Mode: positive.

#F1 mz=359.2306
[69.0700,7] (C5H9+)
[84.0808,10] (C5H10N+)
[86.0964,100] (C5H12N+)
[87.0554,13] (C3H7N2O+)
[88.0394,4] (C3H6NO2+)
[96.0807,5] (C6H10N+)
[98.0238,5] (C4H4NO2+)
[110.0236,3]
[113.1076,8] (C6H13N2+)
[128.0706,5] (C6H10NO2+)
[132.1020,8] (C6H14NO2+)
[138.0913,7] (C8H12NO+)
[140.0707,6] (C7H10NO2+)
[141.1023,14] (C7H13N2O+)
[155.1177,21] (C8H15N2O+)
[166.0867,4]
[183.1128,15] (C9H15N2O2+ (C7H16N2O3 lost))
[200.1394,72] (C9H18N3O2+ (C7H13NO3 lost))
[228.1340,27] (C10H18N3O3+ (C6H13NO2 lost))
[245.1128,11] (C10H17N2O5+ (C6H14N2 lost))
Identity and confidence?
Tentatively Asn-Leu-Ile, CCC(C)C(NC(=O)C(CC(C)C)NC(=O)C(N)CC(N)=O)C(=O)O or a related isomer (C16H30N4O5, [M+H]+). Confidence 0.52. Observed at 248 s.

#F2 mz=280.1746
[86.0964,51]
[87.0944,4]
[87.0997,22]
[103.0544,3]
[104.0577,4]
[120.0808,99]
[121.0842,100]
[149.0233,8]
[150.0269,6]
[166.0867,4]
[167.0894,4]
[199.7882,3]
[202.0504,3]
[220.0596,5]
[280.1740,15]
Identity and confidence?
Best ion formula, uncertain: C15H23N2O3+. The selected precursor is its M+1 isotope peak. Confidence 0.74. Observed at 249 s.

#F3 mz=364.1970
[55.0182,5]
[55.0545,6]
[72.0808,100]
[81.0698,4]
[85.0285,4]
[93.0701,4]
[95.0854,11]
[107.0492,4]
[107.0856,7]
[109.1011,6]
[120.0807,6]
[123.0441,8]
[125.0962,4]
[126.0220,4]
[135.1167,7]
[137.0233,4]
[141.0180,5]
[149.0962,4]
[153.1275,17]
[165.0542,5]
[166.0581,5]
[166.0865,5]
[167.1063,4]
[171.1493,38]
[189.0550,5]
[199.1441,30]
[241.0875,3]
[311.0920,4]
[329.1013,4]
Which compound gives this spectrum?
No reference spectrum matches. No confident formula. Fragments with one fitting formula: 171.1493 C9H19N2O+, 153.1275 C10H17O+, 135.1167 C10H15+, 123.0441 C7H7O2+, 120.0807 C8H10N+, 109.1011 C8H13+, 107.0856 C8H11+, 95.0854 C7H11+, 72.0808 C4H10N+, 55.0545 C4H7+. Observed at 249 s.

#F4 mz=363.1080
[55.0181,41] (C3H3O+)
[56.0497,9]
[61.0108,7]
[70.0650,7]
[72.0807,18]
[79.0544,7] (C6H7+)
[81.0698,7] (C6H9+)
[86.0965,6]
[91.0544,9] (C7H7+)
[104.0529,10]
[107.0493,11] (C7H7O+)
[111.0441,8] (C6H7O2+)
[119.0491,6] (C8H7O+)
[119.0854,7] (C9H11+)
[123.0441,12] (C7H7O2+)
[135.0444,17] (C8H7O2+)
[136.0521,12] (C8H8O2+•)
[137.0233,49] (C7H5O3+)
[139.0389,9] (C7H7O3+)
[146.0362,8]
[147.0439,23] (C9H7O2+)
[152.0710,22]
[158.1002,15]
[163.0391,9] (C9H7O3+)
[164.0475,19] (C9H8O3+•)
[165.0546,100] (C9H9O3+ (C9H10O5 lost))
[182.0575,21] (C9H10O4+•)
[193.0495,6] (C10H9O4+ (C8H10O4 lost))
[194.0816,16]
[203.1214,23]
[204.1245,6]
[231.1155,12]
[255.0650,21] (C15H11O4+ (C3H8O4 lost))
[297.0753,15] (C17H13O5+ (CH6O3 lost))
[315.0862,13] (C17H15O6+ (CH4O2 lost))
[345.0985,15]
What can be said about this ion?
Ion C18H19O8+, likely [M+H]+ of C18H18O8; structure open. Confidence 0.89. Observed at 250 s.

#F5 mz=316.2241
[86.0964,100] (C5H12N+)
[132.1018,5] (C6H14NO2+ (C9H16N2O2 lost))
[157.1336,50] (C8H17N2O+ (C7H13NO3 lost))
[185.1288,31] (C9H17N2O2+ (C6H13NO2 lost))
What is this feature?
Ion C15H30N3O4+, likely [M+H]+ of C15H29N3O4; structure open. Confidence 0.81. Observed at 252 s.

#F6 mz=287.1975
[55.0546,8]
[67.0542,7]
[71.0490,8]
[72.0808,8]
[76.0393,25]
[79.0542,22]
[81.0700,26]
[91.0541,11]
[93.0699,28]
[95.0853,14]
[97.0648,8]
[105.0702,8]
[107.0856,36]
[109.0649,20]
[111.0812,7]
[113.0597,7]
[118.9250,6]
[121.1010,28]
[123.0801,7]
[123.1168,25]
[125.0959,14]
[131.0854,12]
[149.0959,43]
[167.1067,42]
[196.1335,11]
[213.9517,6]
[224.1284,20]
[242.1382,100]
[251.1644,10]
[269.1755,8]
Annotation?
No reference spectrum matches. Candidate ion formulas, none certain: C14H27N2O4+, score 0.31. Neutral losses: C3H9NO2 to 196.1335. Fragments with one fitting formula: 149.0959 C10H13O+, 125.0959 C8H13O+, 123.1168 C9H15+, 123.0801 C8H11O+, 121.1010 C9H13+, 113.0597 C6H9O2+, 109.0649 C7H9O+, 107.0856 C8H11+, 105.0702 C8H9+, 97.0648 C6H9O+, 95.0853 C7H11+, 93.0699 C7H9+, 91.0541 C7H7+, 81.0700 C6H9+, 79.0542 C6H7+, 76.0393 C2H6NO2+, 72.0808 C4H10N+, 71.0490 C4H7O+, 67.0542 C5H7+, 55.0546 C4H7+. Observed at 253 s.

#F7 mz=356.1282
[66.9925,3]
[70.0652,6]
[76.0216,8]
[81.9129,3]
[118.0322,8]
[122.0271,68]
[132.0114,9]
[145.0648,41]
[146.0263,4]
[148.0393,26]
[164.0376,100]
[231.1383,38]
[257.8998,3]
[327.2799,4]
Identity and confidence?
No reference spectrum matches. Candidate ion formulas, none certain: C15H22N3O5S+, score 0.27. Fragments with one fitting formula: 70.0652 C4H8N+. Observed at 254 s.

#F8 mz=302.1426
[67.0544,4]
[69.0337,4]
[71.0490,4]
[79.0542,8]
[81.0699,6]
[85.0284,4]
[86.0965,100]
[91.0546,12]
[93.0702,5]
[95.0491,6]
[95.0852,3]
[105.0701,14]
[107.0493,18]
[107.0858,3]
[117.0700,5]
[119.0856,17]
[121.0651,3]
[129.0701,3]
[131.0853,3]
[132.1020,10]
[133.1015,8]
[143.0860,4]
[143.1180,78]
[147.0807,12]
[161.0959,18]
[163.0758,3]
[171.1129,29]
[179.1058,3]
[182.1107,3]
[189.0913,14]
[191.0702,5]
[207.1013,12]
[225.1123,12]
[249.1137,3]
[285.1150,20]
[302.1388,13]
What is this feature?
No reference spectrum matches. No confident formula. Neutral losses: NH3 to 285.1150. Fragments with one fitting formula: 133.1015 C10H13+, 132.1020 C6H14NO2+, 119.0856 C9H11+, 107.0493 C7H7O+, 105.0701 C8H9+, 95.0491 C6H7O+, 93.0702 C7H9+, 91.0546 C7H7+, 86.0965 C5H12N+, 81.0699 C6H9+, 79.0542 C6H7+. Observed at 254 s.

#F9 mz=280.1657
[147.0917,9] (C9H11N2+ (C5H11NO3 lost))
[173.0711,4]
[189.1024,4] (C11H13N2O+ (C3H9NO2 lost))
[191.0817,23] (C10H11N2O2+ (C4H11NO lost))
[217.0972,27] (C12H13N2O2+ (C2H9NO lost))
[235.1077,100] (C12H15N2O3+ (C2H7N lost))
[245.1383,3]
Annotation?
Best ion formula, uncertain: C14H22N3O3+. Confidence 0.86. Observed at 255 s.

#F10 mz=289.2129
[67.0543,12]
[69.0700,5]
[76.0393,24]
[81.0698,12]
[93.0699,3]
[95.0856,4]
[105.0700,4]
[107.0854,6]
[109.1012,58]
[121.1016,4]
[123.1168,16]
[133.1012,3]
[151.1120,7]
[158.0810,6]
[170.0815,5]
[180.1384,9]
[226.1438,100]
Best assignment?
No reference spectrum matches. Candidate ion formulas, none certain: C14H29N2O4+, score 0.39. Fragments with one fitting formula: 158.0810 C7H12NO3+, 151.1120 C10H15O+, 123.1168 C9H15+, 109.1012 C8H13+, 107.0854 C8H11+, 81.0698 C6H9+, 76.0393 C2H6NO2+, 69.0700 C5H9+, 67.0543 C5H7+. Observed at 256 s.

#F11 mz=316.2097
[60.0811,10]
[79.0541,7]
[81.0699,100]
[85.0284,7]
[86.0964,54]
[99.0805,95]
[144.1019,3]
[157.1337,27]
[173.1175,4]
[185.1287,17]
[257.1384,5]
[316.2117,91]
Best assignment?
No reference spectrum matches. No confident formula. Fragments with one fitting formula: 157.1337 C8H17N2O+, 99.0805 C6H11O+, 86.0964 C5H12N+, 85.0284 C4H5O2+, 81.0699 C6H9+, 79.0541 C6H7+, 60.0811 C3H10N+. Observed at 257 s.

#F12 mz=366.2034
[60.0446,19] (C2H6NO+)
[67.0543,4] (C5H7+)
[69.0700,3]
[79.0544,3]
[81.0699,7] (C6H9+)
[86.0964,72] (C5H12N+)
[87.0553,19] (C3H7N2O+)
[93.0698,6] (C7H9+)
[95.0858,4]
[97.0647,4] (C6H9O+)
[103.0539,3]
[107.0493,4]
[107.0853,4]
[109.1012,17] (C8H13+)
[120.0809,41] (C8H10N+)
[121.0649,28] (C8H9O+)
[123.0441,63] (C7H7O2+)
[128.1068,13] (C7H14NO+)
[133.1011,5] (C10H13+)
[149.0598,62] (C9H9O2+)
[151.1119,6] (C10H15O+)
[155.1065,7] (C9H15O2+)
[162.0917,5] (C10H12NO+)
[166.0862,14] (C9H12NO2+)
[167.0704,15] (C9H11O3+ (C9H17N3O2 lost))
[169.1223,8] (C10H17O2+ (C8H11N3O3 lost))
[173.1285,100] (C8H17N2O2+ (C10H11NO3 lost))
[201.1235,28] (C9H17N2O3+ (C9H11NO2 lost))
[207.1132,17] (C11H15N2O2+ (C7H13NO3 lost))
[235.1078,5] (C12H15N2O3+ (C6H13NO2 lost))
Best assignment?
Ion C18H28N3O5+, likely [M+H]+ of C18H27N3O5; structure open. Confidence 0.80. Observed at 258 s.
Chance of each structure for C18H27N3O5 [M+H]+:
- Ser-Ile-Phe, CCC(C)C(NC(=O)C(N)CO)C(=O)NC(Cc1ccccc1)C(=O)O 0.15
- Ser-Leu-Phe, CC(C)CC(NC(=O)C(N)CO)C(=O)NC(Cc1ccccc1)C(=O)O 0.14
- Leu-Ser-Phe, CC(C)CC(N)C(=O)NC(CO)C(=O)NC(Cc1ccccc1)C(=O)O 0.12
- Ser-Phe-Ile, CCC(C)C(NC(=O)C(Cc1ccccc1)NC(=O)C(N)CO)C(=O)O 0.06
- Phe-Ser-Ile, CCC(C)C(NC(=O)C(CO)NC(=O)C(N)Cc1ccccc1)C(=O)O 0.04
- none of these 0.49

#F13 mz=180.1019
[56.0365,3]
[66.8938,3]
[69.0700,4]
[77.0386,3]
[81.0698,6] (C6H9+ (C4H5NO2 lost))
[95.0492,5] (C6H7O+ (C4H7NO lost))
[105.0336,100] (C7H5O+ (C3H9NO lost))
[109.1015,3]
[120.0807,13] (C8H10N+ (C2H4O2 lost))
[121.0882,10]
[180.1016,32] (C10H14NO2+ (precursor))
What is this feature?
Ion C10H14NO2+, likely [M+H]+ of C10H13NO2; structure open. Confidence 0.85. Observed at 260 s.
Chance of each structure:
- Benzoylacetone, CC(=O)CC(=O)c1ccccc1 as [M+NH4]+ 0.06
- N-(3-hydroxypropyl)benzamide, O=C(NCCCO)c1ccccc1 as [M+H]+ 0.05
- N-(2-hydroxypropyl)benzamide, CC(O)CN=C(O)c1ccccc1 as [M+H]+ 0.03
- none of these 0.86

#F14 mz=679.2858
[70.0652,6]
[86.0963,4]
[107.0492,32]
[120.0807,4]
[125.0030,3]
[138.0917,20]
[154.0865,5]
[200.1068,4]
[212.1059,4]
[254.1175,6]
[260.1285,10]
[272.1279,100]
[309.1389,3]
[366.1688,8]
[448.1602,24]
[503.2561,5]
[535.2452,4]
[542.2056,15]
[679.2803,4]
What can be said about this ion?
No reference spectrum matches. No confident formula. Fragments with one fitting formula: 154.0865 C8H12NO2+, 138.0917 C8H12NO+, 107.0492 C7H7O+, 70.0652 C4H8N+. Observed at 264 s.

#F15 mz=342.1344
[70.0650,4] (C4H8N+ pyrrolinium (proline/pyrrolidine immonium))
[95.0492,5] (C6H7O+ (*c1ccc(O)cc1))
[107.0490,4]
[147.0440,11] (C9H7O2+ (C10H13NO3 lost))
[177.0552,9] (C10H9O3+ (C9H11NO2 lost))
[193.0493,4]
[204.0654,4]
[205.0495,100] (C11H9O4+ (C8H11NO lost))
[222.0765,12] (C11H12NO4+ (C8H8O lost))
[223.0598,6] (C11H11O5+ (C8H9N lost))
[325.1070,16] (C19H17O5+ (NH3 lost))
[342.1334,58] (C19H20NO5+ (precursor))
Identity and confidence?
Likely O=C1CC(c2ccc(O)cc2)Oc2cc(O)c(C3CCCN3)c(O)c21 (C19H19NO5, [M+H]+). Confidence 0.75. Observed at 264 s.
Chance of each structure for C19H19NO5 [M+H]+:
- O=C1CC(c2ccc(O)cc2)Oc2cc(O)c(C3CCCN3)c(O)c21 0.75
- none of these 0.25

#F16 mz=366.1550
[55.0181,3]
[69.0700,8] (C5H9+)
[81.0699,9] (C6H9+)
[86.0963,6]
[93.0699,4] (C7H9+)
[99.0805,25] (C6H11O+)
[109.1015,9] (C8H13+)
[121.0648,39] (C8H9O+)
[123.0441,100] (C7H7O2+)
[123.1167,3]
[149.0598,63] (C9H9O2+)
[167.0704,13] (C9H11O3+ (C9H13NO4 lost))
[169.1225,12] (C10H17O2+ (C8H7NO5 lost))
[173.1161,11]
[173.1290,4]
[201.1231,3]
Identity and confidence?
Ion C18H24NO7+, likely [M+NH4]+ of C18H20O7; structure open. Confidence 0.90. Observed at 265 s.
Chance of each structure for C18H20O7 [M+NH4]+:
- O=C(CCc1ccc(O)c(O)c1)OCC1=CC(O)C2C=COC(O)C12 (in silico) 0.06
- O=C(CCc1ccc(O)c(O)c1)OCC12OC1CC1C=COC(O)C12 (in silico) 0.04
- O=C(CCc1ccc(O)c(O)c1)OCC(O)Cc1ccc(O)c(O)c1 (in silico) 0.03
- none of these 0.87

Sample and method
Species: Mus musculus
Instrument: Q Exactive
Time: day 61
Material: feces
Treatment: normal chow diet (control)
Extract: methanol-water (4:1)
Method: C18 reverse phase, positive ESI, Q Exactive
Health: healthy
Data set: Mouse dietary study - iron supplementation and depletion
